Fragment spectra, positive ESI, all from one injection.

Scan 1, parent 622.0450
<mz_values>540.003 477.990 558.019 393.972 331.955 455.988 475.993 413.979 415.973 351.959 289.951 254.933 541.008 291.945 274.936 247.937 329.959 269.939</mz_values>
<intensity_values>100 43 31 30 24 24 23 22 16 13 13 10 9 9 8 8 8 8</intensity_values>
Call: Reads as inorganic or metal-containing ion. A better scan would help confirm this. RT = 6.7 min

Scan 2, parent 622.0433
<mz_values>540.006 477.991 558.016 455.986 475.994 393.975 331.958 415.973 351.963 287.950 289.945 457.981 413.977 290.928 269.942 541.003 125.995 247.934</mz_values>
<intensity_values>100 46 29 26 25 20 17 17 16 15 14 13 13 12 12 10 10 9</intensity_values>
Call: Reads as inorganic or metal-containing ion. A better scan would help confirm this. RT = 7.5 min

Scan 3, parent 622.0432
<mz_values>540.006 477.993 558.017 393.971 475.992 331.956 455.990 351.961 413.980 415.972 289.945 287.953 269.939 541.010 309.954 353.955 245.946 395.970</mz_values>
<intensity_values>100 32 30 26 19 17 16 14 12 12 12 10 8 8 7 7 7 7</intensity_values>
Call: Reads as inorganic or metal-containing ion. A better scan would help confirm this. RT = 8.1 min

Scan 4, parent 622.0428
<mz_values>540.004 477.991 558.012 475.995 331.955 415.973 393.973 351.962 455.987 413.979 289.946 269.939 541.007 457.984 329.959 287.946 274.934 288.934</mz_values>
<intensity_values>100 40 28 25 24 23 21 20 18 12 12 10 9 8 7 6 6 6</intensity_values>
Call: Reads as inorganic or metal-containing ion. A better scan would help confirm this. RT = 8.8 min

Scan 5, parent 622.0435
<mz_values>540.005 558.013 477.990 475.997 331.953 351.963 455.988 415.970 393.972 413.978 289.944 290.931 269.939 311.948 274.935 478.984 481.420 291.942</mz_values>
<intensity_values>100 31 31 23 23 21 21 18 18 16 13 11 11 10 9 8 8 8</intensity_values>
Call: Reads as inorganic or metal-containing ion. A better scan would help confirm this. RT = 9.4 min

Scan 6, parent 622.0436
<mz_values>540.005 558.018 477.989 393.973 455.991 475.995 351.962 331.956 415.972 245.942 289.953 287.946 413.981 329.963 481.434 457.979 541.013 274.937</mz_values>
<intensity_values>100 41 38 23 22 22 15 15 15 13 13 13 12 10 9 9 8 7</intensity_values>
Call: Reads as inorganic or metal-containing ion. A better scan would help confirm this. RT = 10.0 min

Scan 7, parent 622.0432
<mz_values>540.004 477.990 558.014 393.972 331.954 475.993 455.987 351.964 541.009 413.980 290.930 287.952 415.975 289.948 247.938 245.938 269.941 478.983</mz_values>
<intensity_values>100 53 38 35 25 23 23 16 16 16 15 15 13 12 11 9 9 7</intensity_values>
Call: Reads as inorganic or metal-containing ion. A better scan would help confirm this. RT = 10.5 min

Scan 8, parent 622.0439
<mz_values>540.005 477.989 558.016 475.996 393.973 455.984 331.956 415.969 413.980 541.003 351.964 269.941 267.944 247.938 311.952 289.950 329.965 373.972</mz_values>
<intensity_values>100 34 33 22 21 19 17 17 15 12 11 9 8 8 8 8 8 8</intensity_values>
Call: Reads as inorganic or metal-containing ion. A better scan would help confirm this. RT = 10.6 min

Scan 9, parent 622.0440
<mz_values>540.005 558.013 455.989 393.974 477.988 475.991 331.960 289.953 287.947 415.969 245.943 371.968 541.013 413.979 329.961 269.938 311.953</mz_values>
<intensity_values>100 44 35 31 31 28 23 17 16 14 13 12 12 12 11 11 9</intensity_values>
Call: Reads as inorganic or metal-containing ion. A better scan would help confirm this. RT = 11.2 min

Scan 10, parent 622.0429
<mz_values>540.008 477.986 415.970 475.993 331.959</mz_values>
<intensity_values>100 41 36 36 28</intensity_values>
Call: Reads as inorganic or metal-containing ion. A better scan would help confirm this. RT = 13.0 min

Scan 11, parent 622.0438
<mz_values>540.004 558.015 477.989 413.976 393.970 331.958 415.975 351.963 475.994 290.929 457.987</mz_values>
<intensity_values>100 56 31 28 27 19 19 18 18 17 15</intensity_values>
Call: Reads as inorganic or metal-containing ion. A better scan would help confirm this. RT = 13.1 min

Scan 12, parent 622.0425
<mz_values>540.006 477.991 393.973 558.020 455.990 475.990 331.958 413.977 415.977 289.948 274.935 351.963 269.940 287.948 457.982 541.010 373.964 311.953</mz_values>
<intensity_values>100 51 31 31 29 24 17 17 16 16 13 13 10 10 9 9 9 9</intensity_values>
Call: Reads as inorganic or metal-containing ion. A better scan would help confirm this. RT = 13.3 min

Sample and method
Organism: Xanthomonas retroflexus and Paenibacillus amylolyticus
MS platform: microTOF LC
Sample metadata: medium: 50% tryptic soy agar; extract: pooled methanol, butanol and ethyl acetate; time: 48 h; treatment: co-culture interaction zone
Data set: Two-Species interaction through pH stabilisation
